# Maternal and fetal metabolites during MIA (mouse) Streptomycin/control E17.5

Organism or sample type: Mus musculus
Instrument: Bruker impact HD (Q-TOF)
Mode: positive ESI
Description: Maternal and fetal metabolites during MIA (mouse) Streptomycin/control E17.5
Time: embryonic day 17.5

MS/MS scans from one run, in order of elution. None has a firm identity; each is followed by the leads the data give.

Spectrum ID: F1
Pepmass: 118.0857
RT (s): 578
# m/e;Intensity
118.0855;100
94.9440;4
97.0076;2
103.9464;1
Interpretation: Best ion formula, uncertain: C5H12NO2+.

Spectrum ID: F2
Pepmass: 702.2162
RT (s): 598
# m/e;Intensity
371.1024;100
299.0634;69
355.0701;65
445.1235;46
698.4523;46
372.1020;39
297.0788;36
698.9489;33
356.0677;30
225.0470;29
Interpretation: Reads as siloxane background ion. Estimated probability 0.95.

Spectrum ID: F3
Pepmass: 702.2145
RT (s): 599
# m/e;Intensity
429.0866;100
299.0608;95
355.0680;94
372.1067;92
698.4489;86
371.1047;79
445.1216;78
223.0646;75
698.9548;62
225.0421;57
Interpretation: Reads as siloxane background ion. A better scan would help confirm this. Estimated probability 0.93.

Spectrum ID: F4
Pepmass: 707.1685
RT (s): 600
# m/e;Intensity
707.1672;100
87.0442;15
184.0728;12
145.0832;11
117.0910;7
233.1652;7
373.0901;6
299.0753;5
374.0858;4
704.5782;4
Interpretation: Formula: undetermined. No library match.

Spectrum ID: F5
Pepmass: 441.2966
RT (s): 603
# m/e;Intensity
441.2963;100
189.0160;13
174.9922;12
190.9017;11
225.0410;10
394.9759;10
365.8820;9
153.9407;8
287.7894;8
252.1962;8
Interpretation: Best ion formula, uncertain: C26H42NaO4+. Another ion of the same compound would help confirm this.

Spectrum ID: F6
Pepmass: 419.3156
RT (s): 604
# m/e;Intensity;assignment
149.0217;100;C8H5O3+
127.1473;61;C9H19+
85.1027;17;
167.0369;16;
293.1704;14;
395.8391;10;
347.7811;8;
101.0772;8;
119.9585;8;
275.1597;8;
Interpretation: C26H43O4+; most likely C26H42O4 as [M+H]+. No structure assigned. A better scan would help confirm this. Estimated probability 0.74.

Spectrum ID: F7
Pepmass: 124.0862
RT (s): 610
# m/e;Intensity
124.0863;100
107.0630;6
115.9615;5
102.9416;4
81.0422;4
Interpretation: Best ion formula, uncertain: C6H10N3+.

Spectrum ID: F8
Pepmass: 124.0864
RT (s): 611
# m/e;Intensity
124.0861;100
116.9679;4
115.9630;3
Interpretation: Best ion formula, uncertain: C6H10N3+. A better scan would help confirm this.

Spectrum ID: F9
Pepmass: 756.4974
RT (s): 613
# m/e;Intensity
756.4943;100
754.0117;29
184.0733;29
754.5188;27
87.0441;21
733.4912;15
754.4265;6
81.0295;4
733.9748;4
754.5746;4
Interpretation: Formula: undetermined. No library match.

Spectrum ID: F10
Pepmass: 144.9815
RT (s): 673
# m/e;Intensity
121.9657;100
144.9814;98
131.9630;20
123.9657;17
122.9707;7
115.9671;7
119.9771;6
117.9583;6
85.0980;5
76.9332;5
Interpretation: Reads as inorganic or metal-containing ion. Estimated probability 0.80.

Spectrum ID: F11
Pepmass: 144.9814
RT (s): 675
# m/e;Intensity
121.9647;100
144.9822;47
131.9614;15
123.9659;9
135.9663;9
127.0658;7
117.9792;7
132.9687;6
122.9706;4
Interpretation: Reads as inorganic or metal-containing ion. Estimated probability 0.80.

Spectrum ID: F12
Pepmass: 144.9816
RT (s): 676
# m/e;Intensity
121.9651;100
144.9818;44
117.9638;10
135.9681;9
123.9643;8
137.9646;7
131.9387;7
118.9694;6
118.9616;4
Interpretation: Reads as inorganic or metal-containing ion. A better scan would help confirm this. Estimated probability 0.76.

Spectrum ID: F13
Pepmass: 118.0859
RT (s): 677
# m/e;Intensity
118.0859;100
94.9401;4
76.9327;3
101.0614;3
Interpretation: Best ion formula, uncertain: C5H12NO2+.

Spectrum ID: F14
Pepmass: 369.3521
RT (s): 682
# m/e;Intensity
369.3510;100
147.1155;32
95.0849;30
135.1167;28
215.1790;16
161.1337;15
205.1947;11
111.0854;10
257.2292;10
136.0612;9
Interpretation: Ion formula C27H45+; adduct and structure open.

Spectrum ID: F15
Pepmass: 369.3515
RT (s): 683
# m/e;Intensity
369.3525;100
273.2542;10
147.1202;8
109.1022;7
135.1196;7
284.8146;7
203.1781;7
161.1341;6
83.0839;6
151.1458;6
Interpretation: Best ion formula, uncertain: C27H45+. A better scan would help confirm this.

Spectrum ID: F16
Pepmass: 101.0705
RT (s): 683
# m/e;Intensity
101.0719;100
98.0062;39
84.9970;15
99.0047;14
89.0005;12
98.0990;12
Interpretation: Best ion formula, uncertain: C4H9N2O+.

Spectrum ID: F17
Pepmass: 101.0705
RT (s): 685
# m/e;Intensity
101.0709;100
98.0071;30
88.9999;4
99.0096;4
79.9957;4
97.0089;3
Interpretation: Best ion formula, uncertain: C4H9N2O+. A better scan would help confirm this.

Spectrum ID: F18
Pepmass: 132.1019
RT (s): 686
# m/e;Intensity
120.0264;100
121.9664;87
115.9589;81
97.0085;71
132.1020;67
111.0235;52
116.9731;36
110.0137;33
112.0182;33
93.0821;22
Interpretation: Best ion formula, uncertain: C6H14NO2+. Some main peaks are unassigned, so the spectrum may be mixed.

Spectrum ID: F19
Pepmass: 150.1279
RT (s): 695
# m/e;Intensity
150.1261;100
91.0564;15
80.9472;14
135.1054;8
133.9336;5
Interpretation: Best ion formula, uncertain: C10H16N+.

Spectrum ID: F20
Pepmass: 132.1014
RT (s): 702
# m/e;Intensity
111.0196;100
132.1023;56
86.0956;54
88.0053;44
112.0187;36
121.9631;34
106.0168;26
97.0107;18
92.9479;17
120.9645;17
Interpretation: Ion formula C6H14NO2+; adduct and structure open. Some main peaks are unassigned, so the spectrum may be mixed.

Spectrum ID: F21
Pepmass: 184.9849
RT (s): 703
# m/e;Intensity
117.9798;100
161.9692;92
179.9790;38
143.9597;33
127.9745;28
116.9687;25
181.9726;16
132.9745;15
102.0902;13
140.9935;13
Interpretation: Reads as inorganic or metal-containing ion. Estimated probability 0.80.

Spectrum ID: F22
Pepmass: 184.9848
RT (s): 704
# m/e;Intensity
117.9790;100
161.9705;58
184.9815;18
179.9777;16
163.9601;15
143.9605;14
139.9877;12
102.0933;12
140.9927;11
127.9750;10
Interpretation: Reads as inorganic or metal-containing ion. Estimated probability 0.80.

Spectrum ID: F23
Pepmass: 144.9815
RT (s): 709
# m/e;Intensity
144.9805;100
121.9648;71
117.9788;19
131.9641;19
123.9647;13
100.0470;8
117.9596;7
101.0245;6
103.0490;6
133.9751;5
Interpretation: Reads as inorganic or metal-containing ion. Estimated probability 0.80.

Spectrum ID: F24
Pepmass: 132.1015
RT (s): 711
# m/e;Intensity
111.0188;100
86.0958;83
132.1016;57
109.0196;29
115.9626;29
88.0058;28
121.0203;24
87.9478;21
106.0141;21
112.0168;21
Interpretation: Best ion formula, uncertain: C6H14NO2+. A better scan would help confirm this. Some main peaks are unassigned, so the spectrum may be mixed.

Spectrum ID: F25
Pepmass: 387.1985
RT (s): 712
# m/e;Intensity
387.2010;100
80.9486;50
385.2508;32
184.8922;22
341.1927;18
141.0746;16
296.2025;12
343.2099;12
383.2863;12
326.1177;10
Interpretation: Precursor loses CH2O2 to 341.1927. Formula: undetermined. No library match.

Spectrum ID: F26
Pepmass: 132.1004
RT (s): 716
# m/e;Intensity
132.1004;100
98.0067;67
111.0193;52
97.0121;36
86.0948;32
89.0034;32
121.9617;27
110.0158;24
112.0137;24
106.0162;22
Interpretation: Precursor loses CH2O2 to 86.0948. Formula: undetermined. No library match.

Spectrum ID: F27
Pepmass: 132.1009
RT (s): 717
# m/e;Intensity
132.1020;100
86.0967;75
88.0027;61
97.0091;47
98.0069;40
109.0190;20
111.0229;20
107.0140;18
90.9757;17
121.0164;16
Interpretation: Best ion formula, uncertain: C6H14NO2+. A better scan would help confirm this. Some main peaks are unassigned, so the spectrum may be mixed.

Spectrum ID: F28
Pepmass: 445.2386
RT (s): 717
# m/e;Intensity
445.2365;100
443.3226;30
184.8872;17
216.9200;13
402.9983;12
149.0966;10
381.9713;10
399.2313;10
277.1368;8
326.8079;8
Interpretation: Precursor loses CH2O2 to 399.2313. Formula: undetermined. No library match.

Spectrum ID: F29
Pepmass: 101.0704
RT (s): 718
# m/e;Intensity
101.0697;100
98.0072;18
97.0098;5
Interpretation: Best ion formula, uncertain: C4H9N2O+. A better scan would help confirm this.

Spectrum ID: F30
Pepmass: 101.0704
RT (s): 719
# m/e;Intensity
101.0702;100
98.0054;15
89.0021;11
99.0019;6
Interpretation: Best ion formula, uncertain: C4H9N2O+. A better scan would help confirm this.

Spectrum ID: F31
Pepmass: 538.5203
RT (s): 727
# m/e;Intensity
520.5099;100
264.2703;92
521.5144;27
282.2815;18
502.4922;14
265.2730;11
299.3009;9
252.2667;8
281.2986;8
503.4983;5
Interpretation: Ion formula C34H68NO3+; adduct and structure open. A better scan would help confirm this.

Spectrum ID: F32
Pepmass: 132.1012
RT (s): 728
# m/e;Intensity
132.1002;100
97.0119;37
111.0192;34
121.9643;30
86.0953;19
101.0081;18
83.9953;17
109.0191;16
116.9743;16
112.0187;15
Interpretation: Best ion formula, uncertain: C6H14NO2+. A better scan would help confirm this. Some main peaks are unassigned, so the spectrum may be mixed.

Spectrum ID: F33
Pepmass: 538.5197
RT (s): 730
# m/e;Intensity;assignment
264.2681;100;C18H34N+
520.5071;65;C34H66NO2+ loss of H2O
282.2838;31;
521.5087;24;
265.2713;18;
252.2702;16;
489.8116;14;
266.2890;10;
283.2811;9;
264.2163;8;
Interpretation: A weak lead: Cer 34:1;O2, C34H67NO3, [M+H]+. A better scan would help confirm this. Estimated probability 0.62.

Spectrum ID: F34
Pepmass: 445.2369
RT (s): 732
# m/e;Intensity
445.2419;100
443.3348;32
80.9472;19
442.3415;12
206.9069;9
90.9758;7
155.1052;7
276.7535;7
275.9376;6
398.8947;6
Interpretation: Formula: undetermined. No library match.
